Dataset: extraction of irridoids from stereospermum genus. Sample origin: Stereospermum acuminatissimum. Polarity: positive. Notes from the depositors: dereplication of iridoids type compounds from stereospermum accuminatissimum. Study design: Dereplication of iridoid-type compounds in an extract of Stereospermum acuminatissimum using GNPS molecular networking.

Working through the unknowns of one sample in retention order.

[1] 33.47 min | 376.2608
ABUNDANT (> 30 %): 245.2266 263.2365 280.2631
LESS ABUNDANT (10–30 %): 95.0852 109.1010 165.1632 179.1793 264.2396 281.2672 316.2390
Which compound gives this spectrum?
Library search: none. No confident formula. Small ions: 165.1632 C12H21+, 109.1010 C8H13+, 95.0852 C7H11+.

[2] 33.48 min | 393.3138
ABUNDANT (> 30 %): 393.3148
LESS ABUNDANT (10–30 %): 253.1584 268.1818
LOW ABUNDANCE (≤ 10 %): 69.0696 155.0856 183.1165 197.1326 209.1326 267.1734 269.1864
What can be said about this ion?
Best ion formula, uncertain: C28H41O+. A better scan would help confirm this. Confidence 0.85.
Chance of each structure for C28H40O [M+H]+: Ergosta-4,6,8(14),22-tetraen-3-one, CC(C)C(C)C=CC(C)C1CCC2=C3C=CC4=CC(=O)CCC4(C)C3CCC21C (0.29) | none of these (0.71)
Peak assignments: m/z 69.0696 C5H9+ | m/z 155.0856 C12H11+ | m/z 183.1165 C14H15+ | m/z 197.1326 C15H17+ (loss of C13H24O) | m/z 209.1326 C16H17+ (loss of C12H24O) | m/z 253.1584 C18H21O+ (loss of C10H20) | m/z 267.1734 C19H23O+ (loss of C9H18) | m/z 268.1818 C19H24O+• | m/z 393.3148 C28H41O+ (precursor)

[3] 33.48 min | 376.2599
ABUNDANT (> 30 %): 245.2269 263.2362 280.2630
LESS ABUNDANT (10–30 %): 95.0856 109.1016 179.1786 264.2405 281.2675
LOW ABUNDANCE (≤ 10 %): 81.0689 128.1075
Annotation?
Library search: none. Candidate ion formulas, none certain: C19H39NO4P+ (63% of fragment height). Small ions: 128.1075 C7H14NO+, 109.1016 C8H13+, 95.0856 C7H11+.

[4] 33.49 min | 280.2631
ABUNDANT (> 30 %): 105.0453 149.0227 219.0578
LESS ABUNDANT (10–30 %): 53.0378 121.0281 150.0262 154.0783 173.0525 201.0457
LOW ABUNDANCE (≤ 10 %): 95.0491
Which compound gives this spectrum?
Best ion formula, uncertain: C18H34NO+. Some main peaks are unassigned, so the spectrum may be mixed.

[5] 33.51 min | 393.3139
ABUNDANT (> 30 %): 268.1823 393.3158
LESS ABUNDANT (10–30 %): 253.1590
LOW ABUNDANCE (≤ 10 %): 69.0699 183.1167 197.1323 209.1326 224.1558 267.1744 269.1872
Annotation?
Best ion formula, uncertain: C28H41O+. A better scan would help confirm this. Confidence 0.86.
Chance of each structure for C28H40O [M+H]+: Ergosta-4,6,8(14),22-tetraen-3-one, CC(C)C(C)C=CC(C)C1CCC2=C3C=CC4=CC(=O)CCC4(C)C3CCC21C (0.33) | none of these (0.67)
Peak assignments: m/z 69.0699 C5H9+ | m/z 183.1167 C14H15+ | m/z 197.1323 C15H17+ (loss of C13H24O) | m/z 209.1326 C16H17+ (loss of C12H24O) | m/z 224.1558 C17H20+• | m/z 253.1590 C18H21O+ (loss of C10H20) | m/z 267.1744 C19H23O+ (loss of C9H18) | m/z 268.1823 C19H24O+• | m/z 393.3158 C28H41O+ (precursor)

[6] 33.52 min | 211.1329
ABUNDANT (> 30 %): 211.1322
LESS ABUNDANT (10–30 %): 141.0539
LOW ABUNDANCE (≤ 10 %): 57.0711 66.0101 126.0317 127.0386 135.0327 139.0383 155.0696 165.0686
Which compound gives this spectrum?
The ion is C12H19O3+. A better scan would help confirm this.

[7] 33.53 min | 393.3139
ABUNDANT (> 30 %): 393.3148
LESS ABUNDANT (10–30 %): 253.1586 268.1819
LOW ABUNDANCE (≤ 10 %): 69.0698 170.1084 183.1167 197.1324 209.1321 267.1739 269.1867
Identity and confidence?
Best ion formula, uncertain: C28H41O+. A better scan would help confirm this. Confidence 0.89.
Chance of each structure for C28H40O [M+H]+: Ergosta-4,6,8(14),22-tetraen-3-one, CC(C)C(C)C=CC(C)C1CCC2=C3C=CC4=CC(=O)CCC4(C)C3CCC21C (0.33) | none of these (0.67)
Peak assignments: m/z 69.0698 C5H9+ | m/z 183.1167 C14H15+ | m/z 197.1324 C15H17+ (loss of C13H24O) | m/z 209.1321 C16H17+ (loss of C12H24O) | m/z 253.1586 C18H21O+ (loss of C10H20) | m/z 267.1739 C19H23O+ (loss of C9H18) | m/z 268.1819 C19H24O+• | m/z 393.3148 C28H41O+ (precursor)

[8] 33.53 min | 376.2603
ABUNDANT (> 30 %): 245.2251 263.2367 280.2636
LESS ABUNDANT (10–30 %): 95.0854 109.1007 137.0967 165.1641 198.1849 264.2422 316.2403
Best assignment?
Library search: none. No confident formula. Precursor loses C2H4O2 to 316.2403. Small ions: 165.1641 C12H21+, 137.0967 C9H13O+, 109.1007 C8H13+, 95.0854 C7H11+.

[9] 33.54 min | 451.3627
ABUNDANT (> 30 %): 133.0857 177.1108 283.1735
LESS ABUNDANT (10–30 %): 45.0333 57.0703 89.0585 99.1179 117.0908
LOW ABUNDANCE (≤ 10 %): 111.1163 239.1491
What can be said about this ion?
Ion C24H51O7+, likely [M+H]+ of C24H50O7; structure open. Confidence 0.74.
Chance of each structure for C24H50O7 [M+H]+: Hexaethylene glycol monododecyl ether, CCCCCCCCCCCCOCCOCCOCCOCCOCCOCCO (0.38) | none of these (0.62)
Peak assignments: m/z 45.0333 C2H5O+ | m/z 57.0703 C4H9+ | m/z 111.1163 C8H15+ | m/z 117.0908 C6H13O2+ | m/z 239.1491 C10H23O6+

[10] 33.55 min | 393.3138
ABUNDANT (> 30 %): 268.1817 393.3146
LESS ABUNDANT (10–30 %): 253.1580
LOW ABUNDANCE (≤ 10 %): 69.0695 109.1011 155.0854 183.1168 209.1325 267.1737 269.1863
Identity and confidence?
Best ion formula, uncertain: C28H41O+. A better scan would help confirm this. Confidence 0.88.
Chance of each structure for C28H40O [M+H]+: Ergosta-4,6,8(14),22-tetraen-3-one, CC(C)C(C)C=CC(C)C1CCC2=C3C=CC4=CC(=O)CCC4(C)C3CCC21C (0.33) | none of these (0.67)
Peak assignments: m/z 69.0695 C5H9+ | m/z 109.1011 C8H13+ | m/z 155.0854 C12H11+ | m/z 183.1168 C14H15+ | m/z 209.1325 C16H17+ (loss of C12H24O) | m/z 253.1580 C18H21O+ (loss of C10H20) | m/z 267.1737 C19H23O+ (loss of C9H18) | m/z 268.1817 C19H24O+• | m/z 393.3146 C28H41O+ (precursor)

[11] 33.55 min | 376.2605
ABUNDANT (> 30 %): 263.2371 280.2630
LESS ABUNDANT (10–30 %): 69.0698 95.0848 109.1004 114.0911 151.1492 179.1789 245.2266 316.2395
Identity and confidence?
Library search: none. No confident formula. Precursor loses C2H4O2 to 316.2395. Small ions: 114.0911 C6H12NO+, 69.0698 C5H9+.

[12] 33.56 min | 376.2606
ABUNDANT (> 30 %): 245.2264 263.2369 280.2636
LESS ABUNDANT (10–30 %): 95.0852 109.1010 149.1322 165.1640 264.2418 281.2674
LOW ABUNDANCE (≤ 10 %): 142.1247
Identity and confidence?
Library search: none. No confident formula. Small ions: 165.1640 C12H21+, 149.1322 C11H17+, 109.1010 C8H13+, 95.0852 C7H11+.

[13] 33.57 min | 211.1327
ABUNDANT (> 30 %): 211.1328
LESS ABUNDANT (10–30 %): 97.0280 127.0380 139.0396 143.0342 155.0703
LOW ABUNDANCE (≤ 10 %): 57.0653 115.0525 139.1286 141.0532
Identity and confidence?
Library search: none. No confident formula. Precursor loses C4H8 to 155.0703. Small ions: 155.0703 C8H11O3+, 139.0396 C7H7O3+.

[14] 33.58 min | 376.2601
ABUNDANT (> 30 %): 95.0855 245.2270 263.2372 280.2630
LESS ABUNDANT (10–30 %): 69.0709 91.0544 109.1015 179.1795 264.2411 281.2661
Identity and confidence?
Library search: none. Candidate ion formulas, none certain: C19H39NO4P+ (67% of fragment height). Small ions: 109.1015 C8H13+, 95.0855 C7H11+, 91.0544 C7H7+. Often a marker: 91.0544 (benzyl or tropylium); isomers are possible.

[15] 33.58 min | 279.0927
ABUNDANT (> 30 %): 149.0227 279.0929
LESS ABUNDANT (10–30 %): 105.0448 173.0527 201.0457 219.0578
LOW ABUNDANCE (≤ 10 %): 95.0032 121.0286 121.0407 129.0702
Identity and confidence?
Best ion formula, uncertain: C18H16OP+.

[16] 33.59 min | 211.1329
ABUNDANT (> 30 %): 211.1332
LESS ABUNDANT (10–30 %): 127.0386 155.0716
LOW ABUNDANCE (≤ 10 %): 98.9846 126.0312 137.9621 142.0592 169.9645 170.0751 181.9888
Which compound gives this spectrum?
The ion is C12H19O3+. A better scan would help confirm this.

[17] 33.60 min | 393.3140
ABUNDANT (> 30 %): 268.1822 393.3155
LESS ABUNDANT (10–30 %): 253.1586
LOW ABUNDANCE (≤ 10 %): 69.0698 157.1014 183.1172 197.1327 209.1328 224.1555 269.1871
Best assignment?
Ion C28H41O+, likely [M+H]+ of C28H40O; structure open. Confidence 0.75.
Chance of each structure for C28H40O [M+H]+: Ergosta-4,6,8(14),22-tetraen-3-one, CC(C)C(C)C=CC(C)C1CCC2=C3C=CC4=CC(=O)CCC4(C)C3CCC21C (0.24) | none of these (0.76)
Peak assignments: m/z 69.0698 C5H9+ | m/z 157.1014 C12H13+ | m/z 183.1172 C14H15+ | m/z 197.1327 C15H17+ (loss of C13H24O) | m/z 209.1328 C16H17+ (loss of C12H24O) | m/z 224.1555 C17H20+• | m/z 253.1586 C18H21O+ (loss of C10H20) | m/z 268.1822 C19H24O+• | m/z 393.3155 C28H41O+ (precursor)

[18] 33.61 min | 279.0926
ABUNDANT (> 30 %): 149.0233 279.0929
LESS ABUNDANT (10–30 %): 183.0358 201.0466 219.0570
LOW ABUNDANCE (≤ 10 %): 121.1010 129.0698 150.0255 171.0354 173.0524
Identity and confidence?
Best ion formula, uncertain: C18H16OP+.

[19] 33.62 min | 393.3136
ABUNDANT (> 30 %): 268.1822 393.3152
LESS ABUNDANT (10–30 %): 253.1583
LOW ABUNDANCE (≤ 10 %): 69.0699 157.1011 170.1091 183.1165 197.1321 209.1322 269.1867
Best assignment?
Ion C28H41O+, likely [M+H]+ of C28H40O; structure open. Confidence 0.75.
Chance of each structure for C28H40O [M+H]+: Ergosta-4,6,8(14),22-tetraen-3-one, CC(C)C(C)C=CC(C)C1CCC2=C3C=CC4=CC(=O)CCC4(C)C3CCC21C (0.24) | none of these (0.76)
Peak assignments: m/z 69.0699 C5H9+ | m/z 157.1011 C12H13+ | m/z 170.1091 C13H14+• | m/z 183.1165 C14H15+ | m/z 197.1321 C15H17+ (loss of C13H24O) | m/z 209.1322 C16H17+ (loss of C12H24O) | m/z 253.1583 C18H21O+ (loss of C10H20) | m/z 268.1822 C19H24O+• | m/z 393.3152 C28H41O+ (precursor)

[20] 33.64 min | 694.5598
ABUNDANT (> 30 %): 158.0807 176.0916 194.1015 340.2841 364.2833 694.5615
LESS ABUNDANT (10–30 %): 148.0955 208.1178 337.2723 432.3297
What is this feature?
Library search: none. No confident formula.

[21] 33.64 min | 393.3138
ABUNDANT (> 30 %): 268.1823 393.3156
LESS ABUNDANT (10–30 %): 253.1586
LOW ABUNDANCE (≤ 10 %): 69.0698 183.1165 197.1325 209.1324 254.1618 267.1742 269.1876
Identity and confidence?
Best ion formula, uncertain: C28H41O+. A better scan would help confirm this. Confidence 0.89.
Chance of each structure for C28H40O [M+H]+: Ergosta-4,6,8(14),22-tetraen-3-one, CC(C)C(C)C=CC(C)C1CCC2=C3C=CC4=CC(=O)CCC4(C)C3CCC21C (0.33) | none of these (0.67)
Peak assignments: m/z 69.0698 C5H9+ | m/z 183.1165 C14H15+ | m/z 197.1325 C15H17+ (loss of C13H24O) | m/z 209.1324 C16H17+ (loss of C12H24O) | m/z 253.1586 C18H21O+ (loss of C10H20) | m/z 267.1742 C19H23O+ (loss of C9H18) | m/z 268.1823 C19H24O+• | m/z 393.3156 C28H41O+ (precursor)

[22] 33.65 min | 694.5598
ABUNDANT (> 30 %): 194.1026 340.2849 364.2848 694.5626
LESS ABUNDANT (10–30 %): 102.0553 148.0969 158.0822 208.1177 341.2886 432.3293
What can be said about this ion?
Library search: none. No confident formula. Small ions: 148.0969 C6H14NO3+, 102.0553 C4H8NO2+.

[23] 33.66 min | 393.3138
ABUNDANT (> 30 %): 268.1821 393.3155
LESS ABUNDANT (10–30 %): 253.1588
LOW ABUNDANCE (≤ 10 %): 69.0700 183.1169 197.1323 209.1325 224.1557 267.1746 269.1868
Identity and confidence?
Ion C28H41O+, likely [M+H]+ of C28H40O; structure open. Confidence 0.75.
Chance of each structure for C28H40O [M+H]+: Ergosta-4,6,8(14),22-tetraen-3-one, CC(C)C(C)C=CC(C)C1CCC2=C3C=CC4=CC(=O)CCC4(C)C3CCC21C (0.24) | none of these (0.76)
Peak assignments: m/z 69.0700 C5H9+ | m/z 183.1169 C14H15+ | m/z 197.1323 C15H17+ (loss of C13H24O) | m/z 209.1325 C16H17+ (loss of C12H24O) | m/z 224.1557 C17H20+• | m/z 253.1588 C18H21O+ (loss of C10H20) | m/z 267.1746 C19H23O+ (loss of C9H18) | m/z 268.1821 C19H24O+• | m/z 393.3155 C28H41O+ (precursor)

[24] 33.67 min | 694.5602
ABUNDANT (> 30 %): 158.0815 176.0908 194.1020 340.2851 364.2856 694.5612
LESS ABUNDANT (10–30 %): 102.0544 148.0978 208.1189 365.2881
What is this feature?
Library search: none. No confident formula. Small ions: 158.0815 C7H12NO3+.

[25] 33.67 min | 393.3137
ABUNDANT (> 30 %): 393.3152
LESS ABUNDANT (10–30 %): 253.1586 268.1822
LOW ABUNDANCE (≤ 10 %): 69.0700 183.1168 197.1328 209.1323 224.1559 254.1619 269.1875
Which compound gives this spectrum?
Best ion formula, uncertain: C28H41O+. A better scan would help confirm this. Confidence 0.89.
Chance of each structure for C28H40O [M+H]+: Ergosta-4,6,8(14),22-tetraen-3-one, CC(C)C(C)C=CC(C)C1CCC2=C3C=CC4=CC(=O)CCC4(C)C3CCC21C (0.33) | none of these (0.67)
Peak assignments: m/z 69.0700 C5H9+ | m/z 183.1168 C14H15+ | m/z 197.1328 C15H17+ (loss of C13H24O) | m/z 209.1323 C16H17+ (loss of C12H24O) | m/z 224.1559 C17H20+• | m/z 253.1586 C18H21O+ (loss of C10H20) | m/z 268.1822 C19H24O+• | m/z 393.3152 C28H41O+ (precursor)

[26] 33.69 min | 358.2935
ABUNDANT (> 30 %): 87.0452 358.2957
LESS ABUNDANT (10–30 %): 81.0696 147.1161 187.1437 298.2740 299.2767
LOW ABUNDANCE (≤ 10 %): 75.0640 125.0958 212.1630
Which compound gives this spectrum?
The ion is C20H40NO4+. A better scan would help confirm this.

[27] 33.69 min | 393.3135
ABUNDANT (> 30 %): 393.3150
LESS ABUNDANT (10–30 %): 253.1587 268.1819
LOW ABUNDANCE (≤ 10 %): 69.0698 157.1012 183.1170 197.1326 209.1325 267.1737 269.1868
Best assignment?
Best ion formula, uncertain: C28H41O+. A better scan would help confirm this. Confidence 0.88.
Chance of each structure for C28H40O [M+H]+: Ergosta-4,6,8(14),22-tetraen-3-one, CC(C)C(C)C=CC(C)C1CCC2=C3C=CC4=CC(=O)CCC4(C)C3CCC21C (0.33) | none of these (0.67)
Peak assignments: m/z 69.0698 C5H9+ | m/z 157.1012 C12H13+ | m/z 183.1170 C14H15+ | m/z 197.1326 C15H17+ (loss of C13H24O) | m/z 209.1325 C16H17+ (loss of C12H24O) | m/z 253.1587 C18H21O+ (loss of C10H20) | m/z 267.1737 C19H23O+ (loss of C9H18) | m/z 268.1819 C19H24O+• | m/z 393.3150 C28H41O+ (precursor)

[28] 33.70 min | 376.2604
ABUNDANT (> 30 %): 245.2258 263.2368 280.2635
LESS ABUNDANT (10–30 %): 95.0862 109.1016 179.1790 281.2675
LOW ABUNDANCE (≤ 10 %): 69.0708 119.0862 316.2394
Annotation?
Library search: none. No confident formula. Small ions: 119.0862 C9H11+, 109.1016 C8H13+.

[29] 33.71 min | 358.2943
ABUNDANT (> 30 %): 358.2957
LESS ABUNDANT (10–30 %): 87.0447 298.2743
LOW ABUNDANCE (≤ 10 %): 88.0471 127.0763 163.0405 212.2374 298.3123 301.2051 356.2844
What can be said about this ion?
The ion is C20H40NO4+.

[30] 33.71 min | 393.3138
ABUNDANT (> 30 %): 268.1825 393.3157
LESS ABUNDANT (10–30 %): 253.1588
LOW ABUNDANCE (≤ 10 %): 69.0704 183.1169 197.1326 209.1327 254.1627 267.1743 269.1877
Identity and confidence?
Best ion formula, uncertain: C28H41O+. A better scan would help confirm this. Confidence 0.88.
Chance of each structure for C28H40O [M+H]+: Ergosta-4,6,8(14),22-tetraen-3-one, CC(C)C(C)C=CC(C)C1CCC2=C3C=CC4=CC(=O)CCC4(C)C3CCC21C (0.33) | none of these (0.67)
Peak assignments: m/z 69.0704 C5H9+ | m/z 183.1169 C14H15+ | m/z 197.1326 C15H17+ (loss of C13H24O) | m/z 209.1327 C16H17+ (loss of C12H24O) | m/z 253.1588 C18H21O+ (loss of C10H20) | m/z 267.1743 C19H23O+ (loss of C9H18) | m/z 268.1825 C19H24O+• | m/z 393.3157 C28H41O+ (precursor)

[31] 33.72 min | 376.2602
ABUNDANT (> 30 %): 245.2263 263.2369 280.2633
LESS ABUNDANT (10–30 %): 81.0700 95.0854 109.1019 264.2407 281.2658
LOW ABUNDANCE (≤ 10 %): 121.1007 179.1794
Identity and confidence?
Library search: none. Candidate ion formulas, none certain: C19H39NO4P+ (77% of fragment height). Small ions: 121.1007 C9H13+, 95.0854 C7H11+, 81.0700 C6H9+.

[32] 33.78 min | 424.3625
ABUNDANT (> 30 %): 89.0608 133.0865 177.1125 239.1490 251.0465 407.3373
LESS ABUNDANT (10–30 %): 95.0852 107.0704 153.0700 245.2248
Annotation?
Best ion formula, uncertain: C22H50NO6+. Confidence 0.64.
Peak assignments: m/z 95.0852 C7H11+ | m/z 107.0704 C4H11O3+ | m/z 239.1490 C10H23O6+ (loss of C12H27N) | m/z 407.3373 C22H47O6+ (loss of NH3)

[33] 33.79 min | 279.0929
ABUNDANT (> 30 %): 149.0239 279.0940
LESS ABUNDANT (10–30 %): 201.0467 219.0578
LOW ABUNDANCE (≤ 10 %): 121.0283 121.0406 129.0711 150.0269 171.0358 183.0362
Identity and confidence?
Best ion formula, uncertain: C18H16OP+.

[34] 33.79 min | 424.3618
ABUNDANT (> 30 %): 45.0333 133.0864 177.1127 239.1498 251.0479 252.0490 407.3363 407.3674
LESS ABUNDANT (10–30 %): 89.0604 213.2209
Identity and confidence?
[M+NH4]+ of C22H46O6; probably Laureth-5, CCCCCCCCCCCCOCCOCCOCCOCCOCCO or a near isomer. Likely class: Organooxygen compounds. Confidence 0.74.
Chance of each structure for C22H46O6 [M+NH4]+: Laureth-5, CCCCCCCCCCCCOCCOCCOCCOCCOCCO (0.43) | CCCCCCCC(C)CCCOCCOCCOCCOCCOCCO (0.03) | CCCCCCCCC(C)CCOCCOCCOCCOCCOCCO (0.03) | none of these (0.51)
Peak assignments: m/z 45.0333 C2H5O+ | m/z 213.2209 C14H29O+ | m/z 239.1498 C10H23O6+ (loss of C12H27N) | m/z 407.3363 C22H47O6+ (loss of NH3)
